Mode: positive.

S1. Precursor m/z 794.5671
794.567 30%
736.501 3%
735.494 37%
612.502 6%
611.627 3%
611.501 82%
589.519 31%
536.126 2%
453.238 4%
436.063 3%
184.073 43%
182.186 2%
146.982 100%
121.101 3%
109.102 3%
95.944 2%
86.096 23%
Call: Best ion formula, uncertain: C43H82NNaO8P+. Confidence 0.67. Retention time: 704 s. Energy setting: 30.
Peaks: 86.096 C5H12N+ | 146.982 C2H5NaO4P+ | 453.238 C22H39NaO6P+ | 589.519 C38H69O4+ | 735.494 C40H73NaO8P+ (loss of C3H9N) | 794.567 C43H82NNaO8P+ (precursor)

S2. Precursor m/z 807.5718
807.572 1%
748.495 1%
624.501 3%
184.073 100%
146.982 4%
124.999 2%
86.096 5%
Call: Best ion formula, uncertain: C44H82NNaO8P+. What was isolated is the M+1 isotope of that ion. Confidence 0.64. Retention time: 704 s. Energy setting: 30.

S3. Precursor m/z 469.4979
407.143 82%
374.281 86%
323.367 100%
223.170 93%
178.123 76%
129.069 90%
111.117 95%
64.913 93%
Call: Best ion formula, uncertain: C31H65O2+. This scan alone may not settle the call. Retention time: 704 s. Energy setting: 30.

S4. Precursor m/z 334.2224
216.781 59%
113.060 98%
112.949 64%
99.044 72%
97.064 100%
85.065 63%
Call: Best ion formula, uncertain: C16H32NO6+. Confidence 0.80. The spectrum may be mixed. Retention time: 705 s. Energy setting: 30.
Candidates for C16H28O6 [M+NH4]+, with the chance of each: CC(C)OC(=O)C=CCCC(C)OC1OC(C)C(O)CC1O, p=0.10 | other, p=0.90
Peaks: 85.065 C5H9O+ | 97.064 C6H9O+ | 99.044 C5H7O2+ | 113.060 C6H9O2+

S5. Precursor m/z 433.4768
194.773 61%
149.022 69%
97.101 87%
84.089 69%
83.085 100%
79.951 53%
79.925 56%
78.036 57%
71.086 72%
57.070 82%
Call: Best ion formula, uncertain: C31H61+. This scan alone may not settle the call. Much of the strong signal is not assigned to this ion. Retention time: 706 s. Energy setting: 30.

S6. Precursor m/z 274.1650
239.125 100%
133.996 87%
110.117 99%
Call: The ion is C13H24NO5+. This scan alone may not settle the call. Retention time: 706 s. Energy setting: 30.

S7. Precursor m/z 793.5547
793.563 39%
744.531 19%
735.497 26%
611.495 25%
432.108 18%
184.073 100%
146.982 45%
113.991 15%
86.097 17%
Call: Best ion formula, uncertain: C45H79NO8P+. Retention time: 706 s. Energy setting: 30.

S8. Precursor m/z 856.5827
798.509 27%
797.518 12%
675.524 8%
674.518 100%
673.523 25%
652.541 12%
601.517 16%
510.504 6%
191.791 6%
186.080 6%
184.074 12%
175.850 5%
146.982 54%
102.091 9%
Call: Probably PC 40:6, C48H84NO8P, as [M+Na]+. Confidence 0.76. Retention time: 706 s. Energy setting: 30.
Peaks: 102.091 C5H12NO+ | 146.982 C2H5NaO4P+

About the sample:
Sample origin: Caenorhabditis elegans
Acquired on: Thermo Orbitrap ID-X Tribrid
Genotype: wild type
Time: day 1 adult
Material: whole worms (day 1 adults)
Medium: NGM plates with OP50, 51 mM NaCl
Method: positive mode lipidomics, C18
Sample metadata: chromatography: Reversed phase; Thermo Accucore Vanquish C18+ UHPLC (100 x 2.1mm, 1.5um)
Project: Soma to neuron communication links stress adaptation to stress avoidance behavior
